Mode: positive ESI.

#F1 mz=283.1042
* 140.0462[18]
* 167.0590[100] C11H7N2+ (loss of C5H8O3)
* 168.0632[17]
* 169.0754[21] C11H9N2+ (loss of C5H6O3)
* 173.0888[4]
* 182.0807[7]
* 193.0710[40]
* 194.0766[8]
* 195.0887[6]
* 206.0812[5] C11H12NO3+ (loss of C5H3N)
* 207.0873[15]
* 208.0938[6]
* 211.0828[29]
* 212.0858[7]
* 219.0857[5]
* 222.0729[3]
* 223.0787[4]
* 235.0835[7] C15H11N2O+ (loss of CH4O2)
-> Ion C16H15N2O3+, likely [M+H]+ of C16H14N2O3; structure open. Likely class: Harmala alkaloids. A better scan would help confirm this. Retention 1.1 min.

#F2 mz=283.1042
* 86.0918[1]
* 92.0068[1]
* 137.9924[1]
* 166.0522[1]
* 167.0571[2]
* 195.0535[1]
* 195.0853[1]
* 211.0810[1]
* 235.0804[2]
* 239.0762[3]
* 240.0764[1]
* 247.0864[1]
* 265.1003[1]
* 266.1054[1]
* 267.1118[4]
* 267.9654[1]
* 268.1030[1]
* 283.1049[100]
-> The ion is C16H15N2O3+. A better scan would help confirm this. Retention 1.1 min.

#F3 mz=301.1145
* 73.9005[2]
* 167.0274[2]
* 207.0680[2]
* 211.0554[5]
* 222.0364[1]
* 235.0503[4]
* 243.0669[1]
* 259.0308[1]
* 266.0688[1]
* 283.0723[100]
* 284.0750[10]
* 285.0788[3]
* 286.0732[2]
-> Tentative composition C16H17N2O4+. A better scan would help confirm this. Some main peaks are unassigned, so the spectrum may be mixed. Retention 1.1 min.

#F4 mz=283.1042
* 55.0134[8]
* 56.0416[7]
* 115.0262[7]
* 130.0539[9]
* 140.0391[11]
* 167.0500[100] C12H7O+ (loss of C4H8N2O2)
* 168.0522[15]
* 169.0626[23] C12H9O+ (loss of C4H6N2O2)
* 182.0670[7]
* 193.0638[43] C14H9O+ (loss of C2H6N2O2)
* 194.0723[8]
* 195.0815[67] C14H11O+ (loss of C2H4N2O2)
* 196.0885[7]
* 197.0694[8] C12H9N2O+ (loss of C4H6O2)
* 206.0726[21]
* 207.0803[11] C15H11O+ (loss of CH4N2O2)
* 211.0755[26] C14H11O2+ (loss of C2H4N2O)
* 212.0759[11]
-> Tentative composition C16H15N2O3+. A better scan would help confirm this. Retention 0.9 min.
Candidates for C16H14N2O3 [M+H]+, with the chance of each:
- (1-methyl-5-nitro-3-phenylindol-2-yl)methanol, Cn1c(CO)c(-c2ccccc2)c2cc([N+](=O)[O-])ccc21 0.26
- not listed 0.74

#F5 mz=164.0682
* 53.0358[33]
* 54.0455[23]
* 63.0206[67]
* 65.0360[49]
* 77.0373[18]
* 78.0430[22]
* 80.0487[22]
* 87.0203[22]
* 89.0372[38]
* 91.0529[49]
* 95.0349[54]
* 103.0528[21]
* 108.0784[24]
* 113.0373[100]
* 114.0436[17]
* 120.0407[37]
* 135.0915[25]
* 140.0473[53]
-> The ion is C9H10NO2+. A better scan would help confirm this. Some main peaks are unassigned, so the spectrum may be mixed. Retention 1.1 min.

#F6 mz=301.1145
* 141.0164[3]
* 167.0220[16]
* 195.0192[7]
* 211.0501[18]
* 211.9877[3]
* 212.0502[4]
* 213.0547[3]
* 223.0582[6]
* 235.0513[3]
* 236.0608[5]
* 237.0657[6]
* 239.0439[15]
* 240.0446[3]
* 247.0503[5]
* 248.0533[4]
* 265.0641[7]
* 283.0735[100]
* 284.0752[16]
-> Reads as metal adduct ion. Retention 1.1 min.

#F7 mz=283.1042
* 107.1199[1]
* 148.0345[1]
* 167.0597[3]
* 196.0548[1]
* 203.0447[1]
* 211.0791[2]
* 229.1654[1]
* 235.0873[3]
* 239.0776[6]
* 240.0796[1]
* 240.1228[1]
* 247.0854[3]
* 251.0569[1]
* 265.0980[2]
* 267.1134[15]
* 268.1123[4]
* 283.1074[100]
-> The ion is C16H15N2O3+. A better scan would help confirm this. Retention 1.2 min.

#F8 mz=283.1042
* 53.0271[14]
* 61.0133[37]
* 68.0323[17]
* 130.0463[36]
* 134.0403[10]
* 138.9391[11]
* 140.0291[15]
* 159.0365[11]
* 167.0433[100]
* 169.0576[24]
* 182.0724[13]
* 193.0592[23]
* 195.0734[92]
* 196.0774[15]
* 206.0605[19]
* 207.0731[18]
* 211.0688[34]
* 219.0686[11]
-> Tentative composition C16H15N2O3+. A better scan would help confirm this. Some main peaks are unassigned, so the spectrum may be mixed. Retention 0.9 min.

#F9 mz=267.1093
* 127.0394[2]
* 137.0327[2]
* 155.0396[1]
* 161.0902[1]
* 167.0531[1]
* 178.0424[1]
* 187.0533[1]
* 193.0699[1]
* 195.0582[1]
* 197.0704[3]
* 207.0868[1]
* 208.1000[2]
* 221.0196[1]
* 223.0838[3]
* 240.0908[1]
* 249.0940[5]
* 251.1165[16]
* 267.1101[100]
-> Tentative composition C16H15N2O2+. A better scan would help confirm this. Retention 1.1 min.

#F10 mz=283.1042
* 167.0585[42] C11H7N2+ (loss of C5H8O3)
* 193.0711[9]
* 195.0527[15] C12H7N2O+ (loss of C4H8O2)
* 207.0880[10]
* 208.0971[8]
* 211.0840[67] C13H11N2O+ (loss of C3H4O2)
* 212.0871[9]
* 235.0849[18] C15H11N2O+ (loss of CH4O2)
* 236.0928[14]
* 239.0803[48] C14H11N2O2+ (loss of C2H4O)
* 240.0815[14]
* 247.0838[35] C16H11N2O+ (loss of 2 H2O)
* 248.0894[8]
* 253.0901[7]
* 265.0938[23] C16H13N2O2+ (loss of H2O)
* 267.1120[16]
* 268.1098[6]
* 283.1066[100] precursor
-> Ion C16H15N2O3+, likely [M+H]+ of C16H14N2O3; structure open. Retention 1.1 min.

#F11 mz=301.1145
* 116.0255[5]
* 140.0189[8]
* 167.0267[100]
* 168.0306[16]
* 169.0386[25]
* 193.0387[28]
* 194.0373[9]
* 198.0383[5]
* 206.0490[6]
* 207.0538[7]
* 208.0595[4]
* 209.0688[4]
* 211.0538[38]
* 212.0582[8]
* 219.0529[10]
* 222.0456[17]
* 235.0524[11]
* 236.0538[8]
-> Tentative composition C16H17N2O4+. A better scan would help confirm this. Some main peaks are unassigned, so the spectrum may be mixed. Retention 1.1 min.

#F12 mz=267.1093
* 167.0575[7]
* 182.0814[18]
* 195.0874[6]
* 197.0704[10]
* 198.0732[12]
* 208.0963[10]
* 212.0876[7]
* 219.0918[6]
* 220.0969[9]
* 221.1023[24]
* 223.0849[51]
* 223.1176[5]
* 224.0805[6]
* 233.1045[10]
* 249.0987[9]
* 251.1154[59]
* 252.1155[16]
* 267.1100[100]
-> Tentative composition C16H15N2O2+. A better scan would help confirm this. Retention 1.1 min.

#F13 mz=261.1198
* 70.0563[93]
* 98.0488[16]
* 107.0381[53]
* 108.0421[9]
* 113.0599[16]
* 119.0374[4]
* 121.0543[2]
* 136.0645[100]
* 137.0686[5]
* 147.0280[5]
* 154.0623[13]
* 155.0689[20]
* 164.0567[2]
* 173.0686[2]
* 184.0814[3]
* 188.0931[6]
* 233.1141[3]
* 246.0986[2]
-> The ion is C14H17N2O3+. A better scan would help confirm this. Retention 1.0 min.

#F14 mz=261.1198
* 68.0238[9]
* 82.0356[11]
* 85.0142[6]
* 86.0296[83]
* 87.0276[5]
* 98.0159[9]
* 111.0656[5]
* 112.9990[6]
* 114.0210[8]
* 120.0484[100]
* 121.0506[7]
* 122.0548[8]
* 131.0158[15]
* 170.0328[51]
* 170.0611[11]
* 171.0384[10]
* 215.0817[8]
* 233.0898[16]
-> Tentative composition C14H17N2O3+. A better scan would help confirm this. Some main peaks are unassigned, so the spectrum may be mixed. Retention 1.1 min.

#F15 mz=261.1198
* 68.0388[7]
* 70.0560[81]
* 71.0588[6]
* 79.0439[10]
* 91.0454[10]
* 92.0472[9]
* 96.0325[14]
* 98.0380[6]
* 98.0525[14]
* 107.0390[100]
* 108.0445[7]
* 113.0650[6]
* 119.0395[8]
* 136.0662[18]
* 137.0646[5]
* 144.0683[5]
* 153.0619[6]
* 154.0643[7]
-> The ion is C14H17N2O3+. A better scan would help confirm this. Some main peaks are unassigned, so the spectrum may be mixed. Retention 1.0 min.

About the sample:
Organism or sample type: Antarctic bacteria
Instrument: Agilent QTOF
Medium: SBD
Treatment: sodium nitroprusside (SNP)
Data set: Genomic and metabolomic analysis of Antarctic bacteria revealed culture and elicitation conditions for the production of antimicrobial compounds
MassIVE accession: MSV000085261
